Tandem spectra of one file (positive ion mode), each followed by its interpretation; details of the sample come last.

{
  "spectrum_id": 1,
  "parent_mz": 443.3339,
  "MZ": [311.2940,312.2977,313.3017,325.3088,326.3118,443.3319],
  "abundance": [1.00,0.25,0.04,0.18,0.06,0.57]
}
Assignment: Losses from the precursor: C5H8O4 to 311.2940. C23H48NaO6+; most likely C23H48O6 as [M+Na]+. No structure assigned. This ion alone may not settle the call. It comes off at 557 s.

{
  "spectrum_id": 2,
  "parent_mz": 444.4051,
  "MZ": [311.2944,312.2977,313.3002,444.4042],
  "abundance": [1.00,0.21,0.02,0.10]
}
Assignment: Best ion formula, uncertain: C26H54NO4+. It comes off at 560 s.
Candidates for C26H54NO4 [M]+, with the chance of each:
  CCCCCCCCCCCCCCCCCC(=O)OCC[N+](C)(C)CCOCCO (in silico): 11%
  something else: 89%

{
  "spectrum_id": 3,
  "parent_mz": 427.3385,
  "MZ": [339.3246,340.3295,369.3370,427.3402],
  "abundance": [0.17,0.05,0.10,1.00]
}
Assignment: [M+Na]+ of C23H48O5; a weak lead is 2-[2-[2-(2-pentadecoxyethoxy)ethoxy]ethoxy]ethanol, CCCCCCCCCCCCCCCOCCOCCOCCOCCO or something close to it. This ion alone may not settle the call. It comes off at 592 s.

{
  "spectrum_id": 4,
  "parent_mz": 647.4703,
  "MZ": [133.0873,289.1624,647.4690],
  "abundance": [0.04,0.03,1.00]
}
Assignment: C33H68NaO10+; most likely C33H68O10 as [M+Na]+. No structure assigned. A better scan would help confirm this. It comes off at 593 s.
Candidates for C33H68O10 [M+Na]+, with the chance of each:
  CCCCCCCCCCCCCCCOCCOCCOCCOCCOCCOCCOCCOCCOCCO: 17%
  CCCCCCCCCCCCOCC(C)OCC(C)OCC(C)OCCOCCOCCOCCOCCOCCO: 7%
  CCCCCCCCCCCCCOCCOCCOCCOCCOCCOCCOCCOCCOCCOCC: 6%
  something else: 70%

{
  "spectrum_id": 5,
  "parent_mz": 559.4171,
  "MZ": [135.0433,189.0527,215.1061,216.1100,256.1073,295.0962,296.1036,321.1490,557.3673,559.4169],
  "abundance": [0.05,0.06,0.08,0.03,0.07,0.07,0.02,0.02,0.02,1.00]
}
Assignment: Best ion formula, uncertain: C29H60NaO8+. A better scan would help confirm this. It comes off at 597 s.

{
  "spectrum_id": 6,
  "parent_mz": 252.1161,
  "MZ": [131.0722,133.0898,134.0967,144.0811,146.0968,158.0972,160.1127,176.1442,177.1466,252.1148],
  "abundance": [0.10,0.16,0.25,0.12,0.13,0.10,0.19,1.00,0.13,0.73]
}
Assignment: Tentative formulas, best first: C12H18N3OS+ (91% of fragment height). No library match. It comes off at 854 s.

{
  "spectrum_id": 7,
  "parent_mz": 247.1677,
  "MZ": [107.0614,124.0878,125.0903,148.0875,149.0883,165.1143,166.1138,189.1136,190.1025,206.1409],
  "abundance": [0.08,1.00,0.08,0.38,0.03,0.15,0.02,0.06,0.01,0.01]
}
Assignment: Best ion formula, uncertain: C12H19N6+. It comes off at 854 s.

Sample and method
Species named by the depositors: Homo sapiens
Acquired on: maXis
Material: child mattress dust
Health: no asthma
Dataset: Mattress Dust
Accession: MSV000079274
